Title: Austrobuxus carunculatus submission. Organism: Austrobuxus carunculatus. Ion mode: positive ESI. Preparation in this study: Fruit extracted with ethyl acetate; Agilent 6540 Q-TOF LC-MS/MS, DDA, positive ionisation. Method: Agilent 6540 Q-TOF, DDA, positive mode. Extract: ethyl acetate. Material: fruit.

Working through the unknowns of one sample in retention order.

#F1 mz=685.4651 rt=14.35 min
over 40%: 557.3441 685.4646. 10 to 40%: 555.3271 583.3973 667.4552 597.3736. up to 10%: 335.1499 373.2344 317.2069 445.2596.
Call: Mass differences fit H2O to 667.4552.

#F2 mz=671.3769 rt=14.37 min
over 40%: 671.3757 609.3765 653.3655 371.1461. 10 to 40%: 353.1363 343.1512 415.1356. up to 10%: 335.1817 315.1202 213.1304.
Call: C36H56NaO10+; most likely C36H56O10 as [M+Na]+. No structure assigned.
Fragment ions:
  315.1202: C16H20NaO5+
  335.1817: C17H28NaO5+
  343.1512: C18H24NaO5+
  353.1363: C19H22NaO5+
  371.1461: C19H24NaO6+
  415.1356: C20H24NaO8+
  609.3765: C35H54NaO7+ loss of CH2O3
  653.3655: C36H54NaO9+ loss of H2O
  671.3757: C36H56NaO10+ precursor

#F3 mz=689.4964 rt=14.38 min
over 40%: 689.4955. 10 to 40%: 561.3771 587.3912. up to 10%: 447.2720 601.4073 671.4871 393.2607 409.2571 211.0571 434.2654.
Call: Best ion formula, uncertain: C39H70NaO8+. The call may need more than this one scan.
Fragment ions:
  211.0571: C8H12NaO5+
  393.2607: C21H38NaO5+
  447.2720: C24H40NaO6+
  561.3771: C31H54NaO7+
  587.3912: C33H56NaO7+
  601.4073: C34H58NaO7+ loss of C5H12O
  671.4871: C39H68NaO7+ loss of H2O
  689.4955: C39H70NaO8+ precursor

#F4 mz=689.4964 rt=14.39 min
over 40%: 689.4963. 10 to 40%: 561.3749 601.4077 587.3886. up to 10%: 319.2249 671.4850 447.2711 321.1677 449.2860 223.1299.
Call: Best ion formula, uncertain: C39H70NaO8+.
Fragment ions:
  223.1299: C11H20NaO3+
  319.2249: C18H32NaO3+
  321.1677: C16H26NaO5+
  447.2711: C24H40NaO6+
  449.2860: C24H42NaO6+
  561.3749: C31H54NaO7+
  601.4077: C34H58NaO7+ loss of C5H12O
  671.4850: C39H68NaO7+ loss of H2O
  689.4963: C39H70NaO8+ precursor

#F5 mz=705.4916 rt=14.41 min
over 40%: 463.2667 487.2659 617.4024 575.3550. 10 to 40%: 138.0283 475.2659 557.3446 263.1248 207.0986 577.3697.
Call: Unknown.

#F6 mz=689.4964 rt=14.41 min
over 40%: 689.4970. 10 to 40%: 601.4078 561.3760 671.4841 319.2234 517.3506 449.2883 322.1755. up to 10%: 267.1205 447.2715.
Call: Best ion formula, uncertain: C39H70NaO8+.
Fragment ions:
  267.1205: C12H20NaO5+
  319.2234: C18H32NaO3+
  447.2715: C24H40NaO6+
  517.3506: C29H50NaO6+
  561.3760: C31H54NaO7+
  601.4078: C34H58NaO7+ loss of C5H12O
  671.4841: C39H68NaO7+ loss of H2O
  689.4970: C39H70NaO8+ precursor

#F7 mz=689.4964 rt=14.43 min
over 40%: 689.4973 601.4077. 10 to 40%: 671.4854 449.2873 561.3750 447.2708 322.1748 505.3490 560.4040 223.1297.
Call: Best ion formula, uncertain: C39H70NaO8+.
Fragment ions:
  223.1297: C11H20NaO3+
  447.2708: C24H40NaO6+
  449.2873: C24H42NaO6+
  505.3490: C28H50NaO6+
  560.4040: C32H57NaO6+•
  561.3750: C31H54NaO7+
  601.4077: C34H58NaO7+ loss of C5H12O
  671.4854: C39H68NaO7+ loss of H2O
  689.4973: C39H70NaO8+ precursor

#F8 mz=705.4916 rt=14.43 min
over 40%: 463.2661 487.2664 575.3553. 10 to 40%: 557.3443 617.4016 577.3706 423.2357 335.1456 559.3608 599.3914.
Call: No annotation.

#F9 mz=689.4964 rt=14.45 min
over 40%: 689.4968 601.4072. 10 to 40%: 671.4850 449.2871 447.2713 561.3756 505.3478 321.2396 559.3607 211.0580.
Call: Best ion formula, uncertain: C39H70NaO8+.
Fragment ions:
  211.0580: C8H12NaO5+
  321.2396: C18H34NaO3+
  447.2713: C24H40NaO6+
  449.2871: C24H42NaO6+
  505.3478: C28H50NaO6+
  559.3607: C31H52NaO7+
  561.3756: C31H54NaO7+
  601.4072: C34H58NaO7+ loss of C5H12O
  671.4850: C39H68NaO7+ loss of H2O
  689.4968: C39H70NaO8+ precursor

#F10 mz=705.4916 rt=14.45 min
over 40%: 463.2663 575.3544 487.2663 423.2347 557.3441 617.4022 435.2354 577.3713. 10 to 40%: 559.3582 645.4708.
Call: Mass differences fit C2H4O2 to 645.4708.

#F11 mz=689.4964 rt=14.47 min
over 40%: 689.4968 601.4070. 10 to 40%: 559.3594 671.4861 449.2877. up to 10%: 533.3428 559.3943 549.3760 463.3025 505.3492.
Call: Best ion formula, uncertain: C39H70NaO8+.
Fragment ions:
  463.3025: C25H44NaO6+
  505.3492: C28H50NaO6+
  533.3428: C29H50NaO7+
  559.3594: C31H52NaO7+
  559.3943: C32H56NaO6+
  601.4070: C34H58NaO7+ loss of C5H12O
  671.4861: C39H68NaO7+ loss of H2O
  689.4968: C39H70NaO8+ precursor

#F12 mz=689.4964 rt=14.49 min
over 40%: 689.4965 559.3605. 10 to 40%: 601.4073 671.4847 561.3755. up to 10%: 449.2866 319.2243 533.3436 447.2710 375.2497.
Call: Tentative formulas, best first: C39H70NaO8+, score 0.77. The first would be C39H70O8 as [M+Na]+. If C39H70NaO8+: fragment formulas: 671.4847 C39H68NaO7+, 601.4073 C34H58NaO7+, 561.3755 C31H54NaO7+, 559.3605 C31H52NaO7+, 533.3436 C29H50NaO7+, 449.2866 C24H42NaO6+, 447.2710 C24H40NaO6+, 375.2497 C21H36NaO4+, 319.2243 C18H32NaO3+. Mass differences fit H2O to 671.4847.

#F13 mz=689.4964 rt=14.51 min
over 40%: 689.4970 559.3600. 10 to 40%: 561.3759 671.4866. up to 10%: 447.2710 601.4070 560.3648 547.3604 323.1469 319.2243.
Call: Tentative formulas, best first: C39H70NaO8+, score 0.79. The first would be C39H70O8 as [M+Na]+. If C39H70NaO8+: fragments: 671.4866 C39H68NaO7+, 601.4070 C34H58NaO7+, 561.3759 C31H54NaO7+, 559.3600 C31H52NaO7+, 547.3604 C30H52NaO7+, 447.2710 C24H40NaO6+, 323.1469 C15H24NaO6+, 319.2243 C18H32NaO3+. Mass differences fit H2O to 671.4866.

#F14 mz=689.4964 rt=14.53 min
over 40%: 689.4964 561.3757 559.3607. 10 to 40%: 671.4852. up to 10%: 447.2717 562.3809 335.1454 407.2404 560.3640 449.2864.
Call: Tentative formulas, best first: C39H70NaO8+, score 0.66. The first would be C39H70O8 as [M+Na]+. If C39H70NaO8+: fragment formulas: 671.4852 C39H68NaO7+, 561.3757 C31H54NaO7+, 559.3607 C31H52NaO7+, 449.2864 C24H42NaO6+, 447.2717 C24H40NaO6+, 407.2404 C21H36NaO6+, 335.1454 C16H24NaO6+. Mass differences fit H2O to 671.4852.

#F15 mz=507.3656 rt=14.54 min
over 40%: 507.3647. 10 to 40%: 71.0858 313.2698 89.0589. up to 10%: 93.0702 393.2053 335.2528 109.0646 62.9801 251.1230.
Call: Best ion formula, uncertain: C28H52NaO6+.
Fragment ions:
  71.0858: C5H11+
  93.0702: C7H9+
  109.0646: C7H9O+
  507.3647: C28H52NaO6+ precursor

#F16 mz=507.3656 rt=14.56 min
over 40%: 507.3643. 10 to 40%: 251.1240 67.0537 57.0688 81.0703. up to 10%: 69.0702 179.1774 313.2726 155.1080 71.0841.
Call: Best ion formula, uncertain: C28H52NaO6+.
Fragment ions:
  57.0688: C4H9+
  67.0537: C5H7+
  69.0702: C5H9+
  81.0703: C6H9+
  313.2726: C19H37O3+
  507.3643: C28H52NaO6+ precursor

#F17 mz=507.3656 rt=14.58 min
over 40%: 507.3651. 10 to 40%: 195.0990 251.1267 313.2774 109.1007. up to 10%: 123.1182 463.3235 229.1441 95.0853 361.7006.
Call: Best ion formula, uncertain: C28H52NaO6+.
Fragment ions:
  95.0853: C7H11+
  109.1007: C8H13+
  195.0990: C9H16NaO3+
  229.1441: C12H21O4+
  251.1267: C14H19O4+
  507.3651: C28H52NaO6+ precursor

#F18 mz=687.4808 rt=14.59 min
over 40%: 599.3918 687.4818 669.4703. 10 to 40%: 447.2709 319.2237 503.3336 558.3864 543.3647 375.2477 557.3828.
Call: Best ion formula, uncertain: C39H68NaO8+.
Fragment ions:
  319.2237: C18H32NaO3+
  447.2709: C24H40NaO6+
  503.3336: C28H48NaO6+
  543.3647: C31H52NaO6+
  558.3864: C32H55NaO6+•
  599.3918: C34H56NaO7+ loss of C5H12O
  669.4703: C39H66NaO7+ loss of H2O
  687.4818: C39H68NaO8+ precursor

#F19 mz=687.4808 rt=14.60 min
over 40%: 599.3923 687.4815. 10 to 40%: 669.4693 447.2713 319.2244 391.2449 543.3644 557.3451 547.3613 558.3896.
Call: Best ion formula, uncertain: C39H68NaO8+.
Fragment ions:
  319.2244: C18H32NaO3+
  391.2449: C21H36NaO5+
  447.2713: C24H40NaO6+
  543.3644: C31H52NaO6+
  557.3451: C31H50NaO7+
  558.3896: C32H55NaO6+•
  599.3923: C34H56NaO7+ loss of C5H12O
  669.4693: C39H66NaO7+ loss of H2O
  687.4815: C39H68NaO8+ precursor

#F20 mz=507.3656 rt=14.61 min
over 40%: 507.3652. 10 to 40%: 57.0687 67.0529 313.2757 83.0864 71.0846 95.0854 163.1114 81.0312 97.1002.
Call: The ion is C28H52NaO6+. A better scan would help confirm this.

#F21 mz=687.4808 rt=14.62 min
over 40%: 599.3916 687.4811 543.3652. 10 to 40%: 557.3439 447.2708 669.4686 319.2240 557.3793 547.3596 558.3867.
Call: Best ion formula, uncertain: C39H68NaO8+.
Fragment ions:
  319.2240: C18H32NaO3+
  447.2708: C24H40NaO6+
  543.3652: C31H52NaO6+
  547.3596: C30H52NaO7+
  557.3439: C31H50NaO7+
  557.3793: C32H54NaO6+
  558.3867: C32H55NaO6+•
  599.3916: C34H56NaO7+ loss of C5H12O
  669.4686: C39H66NaO7+ loss of H2O
  687.4811: C39H68NaO8+ precursor

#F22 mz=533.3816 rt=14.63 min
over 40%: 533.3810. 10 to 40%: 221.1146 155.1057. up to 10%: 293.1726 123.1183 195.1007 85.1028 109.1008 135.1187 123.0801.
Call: Best ion formula, uncertain: C30H54NaO6+.
Ranked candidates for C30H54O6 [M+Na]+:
  CCCCCCCCCCCC(=O)OC1COC2C(OC(=O)CCCCCCCCCCC)COC12: 0.36
  Concentricol, CC(=CCCC(C)(O)C(O)CCC(C)=CCCC=C(C)CCC(O)C(C)(O)CCC=C(C)CO)CO: 0.04
  other: 0.60
Fragment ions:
  109.1008: C8H13+
  123.0801: C8H11O+
  155.1057: C9H15O2+
  195.1007: C11H15O3+
  221.1146: C11H18NaO3+
  293.1726: C15H26NaO4+
  533.3810: C30H54NaO6+ precursor

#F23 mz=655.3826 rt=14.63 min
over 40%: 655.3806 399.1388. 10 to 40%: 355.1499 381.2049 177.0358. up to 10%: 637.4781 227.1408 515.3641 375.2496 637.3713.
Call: Best ion formula, uncertain: C36H56NaO9+.

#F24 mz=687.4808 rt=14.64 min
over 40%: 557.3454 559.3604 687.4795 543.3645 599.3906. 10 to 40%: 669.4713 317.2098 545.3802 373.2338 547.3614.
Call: Tentative formulas, best first: C39H68NaO8+, score 0.77. The first would be C39H68O8 as [M+Na]+. If C39H68NaO8+: assigned ions: 669.4713 C39H66NaO7+, 599.3906 C34H56NaO7+, 559.3604 C31H52NaO7+, 557.3454 C31H50NaO7+, 545.3802 C31H54NaO6+, 543.3645 C31H52NaO6+, 373.2338 C21H34NaO4+, 317.2098 C20H29O3+.

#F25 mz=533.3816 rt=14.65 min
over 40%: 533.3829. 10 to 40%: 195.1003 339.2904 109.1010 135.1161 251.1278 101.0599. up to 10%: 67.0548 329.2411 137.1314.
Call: Best ion formula, uncertain: C30H54NaO6+.

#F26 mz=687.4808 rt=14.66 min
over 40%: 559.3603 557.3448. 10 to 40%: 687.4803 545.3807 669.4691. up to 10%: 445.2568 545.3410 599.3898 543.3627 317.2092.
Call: Tentative formulas, best first: C39H68NaO8+, score 0.74. The first would be C39H68O8 as [M+Na]+. If C39H68NaO8+: peaks explained: 669.4691 C39H66NaO7+, 599.3898 C34H56NaO7+, 559.3603 C31H52NaO7+, 557.3448 C31H50NaO7+, 545.3807 C31H54NaO6+, 445.2568 C24H38NaO6+, 317.2092 C18H30NaO3+. Mass differences fit H2O to 669.4691.

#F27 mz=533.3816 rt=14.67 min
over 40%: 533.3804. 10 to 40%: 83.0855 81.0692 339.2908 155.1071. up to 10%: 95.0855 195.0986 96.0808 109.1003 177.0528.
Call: Best ion formula, uncertain: C30H54NaO6+. A better scan would help confirm this.
Ranked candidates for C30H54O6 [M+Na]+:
  CCCCCCCCCCCC(=O)OC1COC2C(OC(=O)CCCCCCCCCCC)COC12: 0.26
  Concentricol, CC(=CCCC(C)(O)C(O)CCC(C)=CCCC=C(C)CCC(O)C(C)(O)CCC=C(C)CO)CO: 0.03
  other: 0.71
Fragment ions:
  81.0692: C6H9+
  83.0855: C6H11+
  95.0855: C7H11+
  109.1003: C8H13+
  155.1071: C9H15O2+
  177.0528: C8H10NaO3+
  195.0986: C9H16NaO3+
  533.3804: C30H54NaO6+ precursor

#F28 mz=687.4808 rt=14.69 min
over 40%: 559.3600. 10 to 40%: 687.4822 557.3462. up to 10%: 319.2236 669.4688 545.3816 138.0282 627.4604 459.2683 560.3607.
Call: No confident match or formula.

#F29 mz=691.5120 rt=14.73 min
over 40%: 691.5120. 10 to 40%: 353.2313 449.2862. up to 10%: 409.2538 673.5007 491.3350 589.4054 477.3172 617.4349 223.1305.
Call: Mass differences fit H2O to 673.5007.

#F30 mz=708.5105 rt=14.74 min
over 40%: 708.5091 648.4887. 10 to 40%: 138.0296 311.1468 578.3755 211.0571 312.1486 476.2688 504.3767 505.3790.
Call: Mass differences fit C2H4O2 to 648.4887. Small ions: 138.0296 C5H4N3O2+.
